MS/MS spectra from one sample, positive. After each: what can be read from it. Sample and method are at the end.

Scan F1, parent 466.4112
> 33 % | 89.060,112.076,133.086
8–33 % | 85.102 [C6H13+],177.112,239.149 [C10H23O6+],449.383 [C25H53O6+ (NH3 lost)]
≤ 8 % | 83.086 [C6H11+],156.102 [C8H14NO2+],336.327 [C22H42NO+]
-> Ion formula C25H56NO6+; adduct and structure open. This scan alone may not settle the call. (p = 0.94). It comes off at 11.7 min.

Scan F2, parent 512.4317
> 33 % | 93.070 [C7H9+],145.102 [C11H13+],159.117 [C12H15+],161.133 [C12H17+],201.164 [C15H21+]
8–33 % | 89.060,111.117 [C8H15+],133.086,173.133 [C13H17+],219.175 [C15H23O+]
-> Ion formula C30H58NO5+; adduct and structure open. This scan alone may not settle the call. (p = 0.92). It comes off at 11.7 min.

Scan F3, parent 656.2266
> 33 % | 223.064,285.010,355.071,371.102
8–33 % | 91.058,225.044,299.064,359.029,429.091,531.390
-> Reads as siloxane background ion. (p = 0.95). It comes off at 11.6 min.

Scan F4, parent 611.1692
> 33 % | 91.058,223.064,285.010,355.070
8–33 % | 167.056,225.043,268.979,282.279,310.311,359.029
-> Reads as siloxane background ion. (p = 0.95). It comes off at 11.6 min.

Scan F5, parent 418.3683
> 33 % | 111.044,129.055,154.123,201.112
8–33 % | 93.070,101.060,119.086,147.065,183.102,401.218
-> Ion formula C27H48NO2+; adduct and structure open. Another ion of the same compound would help confirm this. Much of the strong signal is not assigned to this ion. It comes off at 11.8 min.

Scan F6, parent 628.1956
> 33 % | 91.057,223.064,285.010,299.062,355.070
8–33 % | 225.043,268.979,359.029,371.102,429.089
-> Reads as siloxane background ion. (p = 0.95). It comes off at 11.6 min.

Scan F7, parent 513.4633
> 33 % | 154.123 [C9H16NO+],186.149 [C10H20NO2+]
8–33 % | 109.101 [C8H13+],450.396 [C28H52NO3+ (C2H9NO lost)]
≤ 8 % | 95.086,136.113,155.107,214.180 [C12H24NO2+],282.280 [C18H36NO+],418.370
-> Tentative composition C30H61N2O4+. (p = 0.85). It comes off at 11.7 min.

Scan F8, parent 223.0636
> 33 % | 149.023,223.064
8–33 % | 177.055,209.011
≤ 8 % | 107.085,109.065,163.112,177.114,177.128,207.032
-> Low-mass fragments fit 109.065 C7H9O+, 107.085 C8H11+. Formula: undetermined. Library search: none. It comes off at 11.6 min.

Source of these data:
Source given for the study: environmental samples
MS platform: Q Exactive
Preparation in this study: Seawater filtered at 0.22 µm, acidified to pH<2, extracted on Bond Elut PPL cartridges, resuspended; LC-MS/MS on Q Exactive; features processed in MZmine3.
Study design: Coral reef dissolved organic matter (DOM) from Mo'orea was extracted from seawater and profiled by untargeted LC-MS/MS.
Method: Q Exactive LC-MS/MS, PPL extract
Setting: coral reef, Mo'orea
Material: seawater DOM (PPL extract)
Title: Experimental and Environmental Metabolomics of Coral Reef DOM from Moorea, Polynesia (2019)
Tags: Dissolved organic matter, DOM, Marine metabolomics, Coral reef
